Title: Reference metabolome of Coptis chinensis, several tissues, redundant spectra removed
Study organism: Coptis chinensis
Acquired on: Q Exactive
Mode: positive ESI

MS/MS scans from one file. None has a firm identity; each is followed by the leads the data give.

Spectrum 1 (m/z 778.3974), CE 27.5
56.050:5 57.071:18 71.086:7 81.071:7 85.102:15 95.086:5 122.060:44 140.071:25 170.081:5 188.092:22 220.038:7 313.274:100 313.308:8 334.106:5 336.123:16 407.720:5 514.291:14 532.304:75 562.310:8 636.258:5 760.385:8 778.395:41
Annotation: By mass alone: 140.071 C7H10NO2+, 122.060 C7H8NO+, 85.102 C6H13+. No formula scored well. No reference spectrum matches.

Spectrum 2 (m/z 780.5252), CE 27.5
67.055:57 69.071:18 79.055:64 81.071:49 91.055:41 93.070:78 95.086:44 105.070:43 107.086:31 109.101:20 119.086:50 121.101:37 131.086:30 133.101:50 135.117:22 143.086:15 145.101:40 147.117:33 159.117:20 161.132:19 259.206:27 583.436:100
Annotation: By mass alone: 161.132 C12H17+, 159.117 C12H15+, 147.117 C11H15+, 145.101 C11H13+, 143.086 C11H11+, 135.117 C10H15+, 133.101 C10H13+, 131.086 C10H11+, 121.101 C9H13+, 119.086 C9H11+, 109.101 C8H13+, 107.086 C8H11+, 105.070 C8H9+, 95.086 C7H11+, 93.070 C7H9+, 91.055 C7H7+, 79.055 C6H7+, 69.071 C5H9+. Possible markers: 91.055 (benzyl or tropylium). No formula scored well. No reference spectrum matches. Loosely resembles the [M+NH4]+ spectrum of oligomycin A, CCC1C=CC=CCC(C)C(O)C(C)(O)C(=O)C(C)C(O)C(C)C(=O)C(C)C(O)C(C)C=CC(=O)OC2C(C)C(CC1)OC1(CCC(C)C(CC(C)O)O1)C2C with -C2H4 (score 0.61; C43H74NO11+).

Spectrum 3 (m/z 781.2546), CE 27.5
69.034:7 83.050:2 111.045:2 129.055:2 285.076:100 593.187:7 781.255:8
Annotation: C36H45O19+; most likely C36H44O19 as [M+H]+. No structure assigned. (p = 0.81).
Fragment ions: 69.034 C4H5O+ | 285.076 C16H13O5+ | 593.187 C28H33O14+ | 781.255 C36H45O19+ precursor
Candidates for C36H44O19 [M+H]+, with the chance of each: 0.26 CC(=O)OC1C(C)OC(OCC2OC(OC3=C(c4ccc(O)cc4)Cc4cc(OC5OC(C)C(O)C(O)C5O)cc(O)c4C3=O)C(O)C(O)C2O)C(O)C1O | 0.04 CC(=O)OC1C(C)OC(OC2C(OC3=C(c4ccc(O)cc4)Cc4cc(O)cc(O)c4C3=O)OC(COC3OC(C)C(O)C(O)C3O)C(O)C2O)C(O)C1O | 0.70 none of these

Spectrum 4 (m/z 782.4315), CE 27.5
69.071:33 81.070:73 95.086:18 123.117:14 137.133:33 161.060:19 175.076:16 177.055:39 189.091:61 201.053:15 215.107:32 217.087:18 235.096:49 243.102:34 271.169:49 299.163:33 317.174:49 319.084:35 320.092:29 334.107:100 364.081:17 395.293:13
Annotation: By mass alone: 137.133 C10H17+, 123.117 C9H15+, 95.086 C7H11+, 81.070 C6H9+. No formula scored well. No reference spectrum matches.

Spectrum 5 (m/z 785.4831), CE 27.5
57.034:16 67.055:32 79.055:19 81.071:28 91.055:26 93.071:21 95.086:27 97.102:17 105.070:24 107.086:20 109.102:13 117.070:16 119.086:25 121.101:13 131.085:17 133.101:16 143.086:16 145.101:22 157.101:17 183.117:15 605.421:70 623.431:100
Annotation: Mass differences fit C6H10O5 to 623.431, C6H12O6 to 605.421. By mass alone: 157.101 C12H13+, 145.101 C11H13+, 143.086 C11H11+, 133.101 C10H13+, 131.085 C10H11+, 121.101 C9H13+, 119.086 C9H11+, 117.070 C9H9+, 109.102 C8H13+, 107.086 C8H11+, 105.070 C8H9+, 95.086 C7H11+, 93.071 C7H9+, 91.055 C7H7+, 81.071 C6H9+, 79.055 C6H7+. Possible markers: 91.055 (benzyl or tropylium). No formula scored well. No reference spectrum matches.

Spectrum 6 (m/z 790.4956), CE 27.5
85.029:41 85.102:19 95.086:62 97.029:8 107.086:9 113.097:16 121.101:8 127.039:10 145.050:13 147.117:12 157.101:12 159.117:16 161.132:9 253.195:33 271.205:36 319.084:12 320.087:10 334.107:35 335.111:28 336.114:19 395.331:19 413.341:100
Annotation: Ion formula probably C40H72NO14+. (p = 0.84).
Fragment ions: 85.029 C4H5O2+ | 85.102 C6H13+ | 95.086 C7H11+ | 97.029 C5H5O2+ | 107.086 C8H11+ | 113.097 C7H13O+ | 121.101 C9H13+ | 127.039 C6H7O3+ | 145.050 C6H9O4+ | 147.117 C11H15+ | 157.101 C12H13+ | 159.117 C12H15+ | 161.132 C12H17+ | 253.195 C19H25+ | 271.205 C19H27O+ | 319.084 C19H13NO4+• | 334.107 C20H16NO4+ | 336.114 C9H22NO12+ | 395.331 C28H43O+ | 413.341 C28H45O2+

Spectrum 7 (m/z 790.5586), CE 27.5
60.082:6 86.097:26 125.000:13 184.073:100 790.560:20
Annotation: A weak lead: PC 34:2;O2, C42H80NO10P, [M+H]+. (p = 0.64).
Fragment ions: 60.082 C3H10N+ | 86.097 C5H12N+ | 125.000 C2H6O4P+ | 184.073 C5H15NO4P+ | 790.560 C42H81NO10P+ precursor

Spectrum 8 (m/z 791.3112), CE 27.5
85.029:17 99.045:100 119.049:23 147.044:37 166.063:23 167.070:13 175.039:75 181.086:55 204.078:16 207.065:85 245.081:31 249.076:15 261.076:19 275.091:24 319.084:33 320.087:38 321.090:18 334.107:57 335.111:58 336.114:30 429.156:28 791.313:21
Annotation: C39H51O17+; most likely C39H50O17 as [M+H]+. No structure assigned. (p = 0.75).
Fragment ions: 85.029 C4H5O2+ | 99.045 C5H7O2+ | 119.049 C8H7O+ | 147.044 C9H7O2+ | 166.063 C9H10O3+• | 167.070 C9H11O3+ | 175.039 C10H7O3+ | 181.086 C10H13O3+ | 204.078 C12H12O3+• | 207.065 C11H11O4+ | 245.081 C14H13O4+ | 249.076 C13H13O5+ | 261.076 C14H13O5+ | 275.091 C15H15O5+ | 336.114 C24H16O2+• | 429.156 C23H25O8+ | 791.313 C39H51O17+ precursor
Candidates for C39H50O17 [M+H]+, with the chance of each: 0.44 COc1cc(C=CC(=O)OCC2OC(OCC(Cc3cc(OC)c(O)c(OC)c3)C(CO)Cc3cc(OC)c(O)c(OC)c3)C(O)C(O)C2O)cc(OC)c1O | 0.56 none of these

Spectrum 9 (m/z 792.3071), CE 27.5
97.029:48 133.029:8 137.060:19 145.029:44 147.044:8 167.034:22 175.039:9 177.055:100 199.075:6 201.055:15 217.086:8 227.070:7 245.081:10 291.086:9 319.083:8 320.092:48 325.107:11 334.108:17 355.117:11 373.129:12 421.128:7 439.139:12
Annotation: Ion formula probably C38H50NO17+. (p = 0.62).
Fragment ions: 97.029 C5H5O2+ | 133.029 C8H5O2+ | 137.060 C8H9O2+ | 145.029 C9H5O2+ | 147.044 C9H7O2+ | 167.034 C8H7O4+ | 175.039 C10H7O3+ | 177.055 C10H9O3+ | 199.075 C13H11O2+ | 201.055 C12H9O3+ | 217.086 C13H13O3+ | 227.070 C14H11O3+ | 245.081 C14H13O4+ | 291.086 C15H15O6+ | 320.092 C19H14NO4+ | 325.107 C19H17O5+ | 334.108 C20H16NO4+ | 355.117 C20H19O6+ | 373.129 C20H21O7+ | 421.128 C24H21O7+ | 439.139 C24H23O8+

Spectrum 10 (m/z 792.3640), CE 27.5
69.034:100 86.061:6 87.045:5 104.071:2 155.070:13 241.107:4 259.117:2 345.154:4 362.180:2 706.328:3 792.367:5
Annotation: C36H58NO18+; most likely C36H54O18 as [M+NH4]+. No structure assigned. (p = 0.81).
Fragment ions: 69.034 C4H5O+ | 87.045 C4H7O2+ | 155.070 C8H11O3+ | 792.367 C36H58NO18+ precursor
Candidates for C36H54O18 [M+NH4]+, with the chance of each: 0.14 CC1CC(=O)OC(C)CC(=O)OC(C)CC(=O)OC(C)CC(=O)OC(C)CC(=O)OC(C)CC(=O)OC(C)CC(=O)OC(C)CC(=O)OC(C)CC(=O)O1 (in silico) | 0.86 none of these

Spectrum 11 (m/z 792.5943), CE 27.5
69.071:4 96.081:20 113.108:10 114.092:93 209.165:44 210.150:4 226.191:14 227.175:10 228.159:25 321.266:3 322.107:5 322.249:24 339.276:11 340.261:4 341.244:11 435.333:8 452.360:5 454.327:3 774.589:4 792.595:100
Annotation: By mass alone: 114.092 C6H12NO+, 113.108 C6H13N2+, 96.081 C6H10N+. No formula scored well. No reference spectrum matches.

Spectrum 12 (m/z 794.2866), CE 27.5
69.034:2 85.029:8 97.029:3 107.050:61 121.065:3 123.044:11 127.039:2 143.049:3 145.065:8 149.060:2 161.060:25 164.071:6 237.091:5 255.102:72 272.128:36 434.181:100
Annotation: By mass alone: 123.044 C7H7O2+, 107.050 C7H7O+, 85.029 C4H5O2+. No formula scored well. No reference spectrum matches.

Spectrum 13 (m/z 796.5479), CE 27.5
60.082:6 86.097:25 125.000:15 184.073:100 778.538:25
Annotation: C44H79NO9P+; most likely C44H78NO9P as [M+H]+. No structure assigned. (p = 0.79).
Fragment ions: 60.082 C3H10N+ | 86.097 C5H12N+ | 125.000 C2H6O4P+ | 184.073 C5H15NO4P+ | 778.538 C44H77NO8P+ (H2O lost)

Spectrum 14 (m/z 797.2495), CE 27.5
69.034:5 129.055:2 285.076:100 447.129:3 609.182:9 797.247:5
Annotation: C36H45O20+; most likely C36H44O20 as [M+H]+. No structure assigned. Likely class: Flavonoids. (p = 0.88).
Fragment ions: 69.034 C4H5O+ | 285.076 C16H13O5+ | 609.182 C28H33O15+ | 797.247 C36H45O20+ precursor
Candidates for C36H44O20 [M+H]+, with the chance of each: 0.18 COc1ccc(-c2cc(=O)c3c(O)cc(OC4OC(COC(C)=O)C(O)C(O)C4OC4OC(C)C(OC5OC(CO)C(O)C(O)C5O)C(O)C4O)cc3o2)cc1 | 0.07 COc1ccc(-c2cc(=O)c3c(O)cc(OC4OC(COC5OC(C)C(O)C(O)C5O)C(O)C(O)C4OC4OC(COC(C)=O)C(O)C(O)C4O)cc3o2)cc1 | 0.06 COc1ccc(-c2cc(=O)c3c(O)cc(OC4OC(COC5OC(CO)C(O)C(O)C5O)C(O)C(O)C4OC4OC(C)C(O)C(OC(C)=O)C4O)cc3o2)cc1 | 0.04 COc1ccc(-c2cc(=O)c3c(O)cc(OC4OC(COC5OC(C)C(OC(C)=O)C(O)C5O)C(O)C(O)C4OC4OC(CO)C(O)C(O)C4O)cc3o2)cc1 | 0.04 COc1ccc(-c2cc(=O)c3c(O)cc(OC4OC(COC5OC(C)C(O)C(O)C5OC5OC(COC(C)=O)C(O)C(O)C5O)C(O)C(O)C4O)cc3o2)cc1 | 0.61 none of these

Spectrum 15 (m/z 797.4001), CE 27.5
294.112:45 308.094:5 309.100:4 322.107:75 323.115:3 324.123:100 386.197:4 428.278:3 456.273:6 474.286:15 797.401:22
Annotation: Ion formula probably C46H57N2O10+. (p = 0.64).
Fragment ions: 294.112 C18H16NO3+ | 322.107 C19H16NO4+ | 324.123 C19H18NO4+ | 386.197 C22H28NO5+ | 456.273 C27H38NO5+ | 474.286 C27H40NO6+ | 797.401 C46H57N2O10+ precursor
